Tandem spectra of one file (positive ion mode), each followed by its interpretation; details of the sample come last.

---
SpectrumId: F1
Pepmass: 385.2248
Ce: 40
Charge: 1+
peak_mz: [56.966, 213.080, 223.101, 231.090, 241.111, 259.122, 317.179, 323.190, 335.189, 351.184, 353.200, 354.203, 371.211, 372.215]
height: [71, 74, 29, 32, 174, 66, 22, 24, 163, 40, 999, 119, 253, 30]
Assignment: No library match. Formula candidates: C20H34ClN2O3+ 0.15. Mass differences fit CH4O to 353.200. Elutes at 414 s.

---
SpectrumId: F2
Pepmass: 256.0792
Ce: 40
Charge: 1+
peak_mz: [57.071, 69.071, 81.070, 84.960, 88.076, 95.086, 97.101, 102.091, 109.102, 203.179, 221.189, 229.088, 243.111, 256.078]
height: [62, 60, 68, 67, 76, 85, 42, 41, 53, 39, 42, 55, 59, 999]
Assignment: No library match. Formula candidates: C15H14NOS+ 0.43; C9H15NNaO6+ 0.13. By mass alone: 88.076 C4H10NO+, 69.071 C5H9+, 57.071 C4H9+. Elutes at 413 s.

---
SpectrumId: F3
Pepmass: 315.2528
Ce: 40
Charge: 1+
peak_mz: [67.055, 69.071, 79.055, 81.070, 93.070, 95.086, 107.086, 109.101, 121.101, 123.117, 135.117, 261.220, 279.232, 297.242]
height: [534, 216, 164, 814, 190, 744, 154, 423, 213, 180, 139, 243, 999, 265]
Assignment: A weak lead: FA 18:1;O2, C18H34O4, [M+H]+. Elutes at 415 s.
Peak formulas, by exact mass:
  67.055: C5H7+
  69.071: C5H9+
  79.055: C6H7+
  81.070: C6H9+
  93.070: C7H9+
  95.086: C7H11+
  107.086: C8H11+
  109.101: C8H13+
  121.101: C9H13+
  123.117: C9H15+
  135.117: C10H15+
  279.232: C18H31O2+ (2 H2O lost)
  297.242: C18H33O3+ (H2O lost)

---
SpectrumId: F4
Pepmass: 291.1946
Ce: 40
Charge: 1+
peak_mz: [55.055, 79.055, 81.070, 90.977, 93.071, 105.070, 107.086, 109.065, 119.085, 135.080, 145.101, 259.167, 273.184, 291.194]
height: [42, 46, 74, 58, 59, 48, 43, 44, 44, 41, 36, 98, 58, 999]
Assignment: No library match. Formula: undetermined. Mass differences fit H2O to 273.184. By mass alone: 145.101 C11H13+, 119.085 C9H11+, 109.065 C7H9O+, 107.086 C8H11+, 105.070 C8H9+, 93.071 C7H9+, 81.070 C6H9+, 79.055 C6H7+, 55.055 C4H7+. The spectrum may be mixed. Elutes at 415 s.

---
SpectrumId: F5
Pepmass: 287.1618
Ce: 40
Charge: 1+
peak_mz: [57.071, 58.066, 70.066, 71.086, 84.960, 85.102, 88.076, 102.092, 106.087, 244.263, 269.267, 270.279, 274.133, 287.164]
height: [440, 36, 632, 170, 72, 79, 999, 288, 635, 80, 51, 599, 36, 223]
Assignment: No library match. Formula: undetermined. By mass alone: 106.087 C4H12NO2+, 102.092 C5H12NO+, 88.076 C4H10NO+, 85.102 C6H13+, 71.086 C5H11+, 70.066 C4H8N+, 57.071 C4H9+. Possible markers: 70.066 (proline immonium). Elutes at 415 s.

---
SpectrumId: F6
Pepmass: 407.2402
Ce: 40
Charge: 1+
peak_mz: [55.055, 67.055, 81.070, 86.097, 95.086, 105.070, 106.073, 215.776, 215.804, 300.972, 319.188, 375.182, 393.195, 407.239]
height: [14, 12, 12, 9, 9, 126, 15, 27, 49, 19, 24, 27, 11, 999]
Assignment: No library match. Formula: undetermined. By mass alone: 105.070 C8H9+, 95.086 C7H11+, 86.097 C5H12N+, 81.070 C6H9+, 67.055 C5H7+, 55.055 C4H7+. Elutes at 415 s.

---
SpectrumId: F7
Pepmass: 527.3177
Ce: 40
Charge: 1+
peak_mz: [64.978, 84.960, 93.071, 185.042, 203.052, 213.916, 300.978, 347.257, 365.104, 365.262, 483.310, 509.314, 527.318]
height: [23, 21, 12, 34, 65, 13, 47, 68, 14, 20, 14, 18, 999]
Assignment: Ion C26H48NaO9+, likely [M+Na]+ of C26H48O9; structure open. Elutes at 414 s.
Peak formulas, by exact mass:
  93.071: C7H9+
  185.042: C6H10NaO5+
  203.052: C6H12NaO6+
  347.257: C20H36NaO3+
  527.318: precursor

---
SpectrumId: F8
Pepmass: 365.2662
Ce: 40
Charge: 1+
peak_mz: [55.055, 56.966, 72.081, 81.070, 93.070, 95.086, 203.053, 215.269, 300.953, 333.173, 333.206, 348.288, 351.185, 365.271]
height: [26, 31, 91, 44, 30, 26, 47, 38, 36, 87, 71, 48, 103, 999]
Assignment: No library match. Formula: undetermined. By mass alone: 95.086 C7H11+, 93.070 C7H9+, 81.070 C6H9+, 72.081 C4H10N+, 55.055 C4H7+. Elutes at 415 s.

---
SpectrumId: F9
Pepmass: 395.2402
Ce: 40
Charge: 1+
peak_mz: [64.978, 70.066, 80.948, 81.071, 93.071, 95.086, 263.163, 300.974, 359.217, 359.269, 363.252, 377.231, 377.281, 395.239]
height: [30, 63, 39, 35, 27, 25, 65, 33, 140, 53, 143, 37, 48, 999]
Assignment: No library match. Formula: undetermined. By mass alone: 95.086 C7H11+, 93.071 C7H9+, 81.071 C6H9+, 70.066 C4H8N+. Possible markers: 70.066 (proline immonium). The spectrum may be mixed. Elutes at 415 s.

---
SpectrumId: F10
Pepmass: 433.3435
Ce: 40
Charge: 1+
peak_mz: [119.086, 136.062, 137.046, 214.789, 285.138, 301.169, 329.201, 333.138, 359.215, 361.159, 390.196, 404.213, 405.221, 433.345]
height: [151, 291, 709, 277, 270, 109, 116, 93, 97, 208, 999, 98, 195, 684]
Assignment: Tentative composition C29H46NaO+. Another ion of the same compound would help confirm this. Some main peaks are unassigned, so the spectrum may be mixed. Elutes at 414 s.

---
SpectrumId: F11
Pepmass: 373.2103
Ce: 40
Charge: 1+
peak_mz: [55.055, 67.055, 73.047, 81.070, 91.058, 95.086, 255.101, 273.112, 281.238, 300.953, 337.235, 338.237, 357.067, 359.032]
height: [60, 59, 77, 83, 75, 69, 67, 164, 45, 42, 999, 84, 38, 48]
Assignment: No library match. Formula: undetermined. Mass differences fit HCl to 337.235. By mass alone: 95.086 C7H11+, 81.070 C6H9+, 67.055 C5H7+, 55.055 C4H7+. Elutes at 415 s.

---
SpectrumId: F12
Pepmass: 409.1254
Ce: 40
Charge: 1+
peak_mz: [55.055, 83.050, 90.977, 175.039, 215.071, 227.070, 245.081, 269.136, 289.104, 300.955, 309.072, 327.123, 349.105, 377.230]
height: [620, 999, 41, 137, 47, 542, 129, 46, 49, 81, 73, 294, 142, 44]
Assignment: Ion C21H22NaO7+, likely [M+Na]+ of C21H22O7; structure open. Likely class: Coumarins and derivatives. The spectrum may be mixed. Elutes at 414 s.
Ranked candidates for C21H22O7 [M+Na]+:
  CC=C(C)C(=O)OC1C(OC(C)=O)c2c(ccc3ccc(=O)oc23)OC1(C)C (27%)
  Samidin, CC(=O)OC1c2c(ccc3ccc(=O)oc23)OC(C)(C)C1OC(=O)C=C(C)C (22%)
  CC=C(C)C(=O)OC1C(=O)Oc2c(ccc3c2C=CC(C)(C)O3)C1OC(C)=O (5%)
  Isosamidin, CC(=O)OC1C(OC(=O)C=C(C)C)c2c(ccc3ccc(=O)oc23)OC1(C)C (4%)
  not listed (42%)
Peak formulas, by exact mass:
  55.055: C4H7+
  83.050: C5H7O+
  175.039: C10H7O3+
  215.071: C13H11O3+
  227.070: C14H11O3+
  245.081: C14H13O4+
  349.105: C19H18NaO5+ (C2H4O2 lost)

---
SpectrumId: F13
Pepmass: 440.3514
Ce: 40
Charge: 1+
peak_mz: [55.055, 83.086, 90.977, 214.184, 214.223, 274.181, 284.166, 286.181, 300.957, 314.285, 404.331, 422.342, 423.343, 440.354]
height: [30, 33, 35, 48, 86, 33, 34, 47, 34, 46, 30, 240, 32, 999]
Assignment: Tentative composition C29H46NO2+. Elutes at 414 s.
Peak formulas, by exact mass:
  55.055: C4H7+
  83.086: C6H11+
  274.181: C17H24NO2+
  284.166: C18H22NO2+
  286.181: C18H24NO2+
  314.285: C22H36N+
  404.331: C29H42N+ (2 H2O lost)
  422.342: C29H44NO+ (H2O lost)
  440.354: precursor

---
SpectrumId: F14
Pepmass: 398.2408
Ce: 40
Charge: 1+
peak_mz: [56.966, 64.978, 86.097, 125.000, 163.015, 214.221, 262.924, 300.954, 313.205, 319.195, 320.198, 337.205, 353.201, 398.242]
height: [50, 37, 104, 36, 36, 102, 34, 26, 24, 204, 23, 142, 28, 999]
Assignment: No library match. Formula: undetermined. By mass alone: 86.097 C5H12N+. Elutes at 414 s.

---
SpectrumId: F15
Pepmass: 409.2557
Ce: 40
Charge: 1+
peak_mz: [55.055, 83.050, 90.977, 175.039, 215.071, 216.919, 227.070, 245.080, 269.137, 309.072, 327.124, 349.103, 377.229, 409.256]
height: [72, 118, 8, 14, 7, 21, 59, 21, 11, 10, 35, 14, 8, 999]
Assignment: Tentative composition C21H38NaO6+. Another ion of the same compound would help confirm this. Elutes at 414 s.
Peak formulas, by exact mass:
  55.055: C4H7+
  83.050: C5H7O+
  269.137: C12H22NaO5+
  377.229: C20H34NaO5+ (CH4O lost)
  409.256: precursor

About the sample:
Source: Triticum aestivum
MS platform: Thermo Q Exactive HF-X Orbitrap
This injection: extract: 80% methanol; strain: Zhoumai 22; method: positive polarity, C18; material: grain; cultivar: ZM22; sample source: wheat grains
Dataset: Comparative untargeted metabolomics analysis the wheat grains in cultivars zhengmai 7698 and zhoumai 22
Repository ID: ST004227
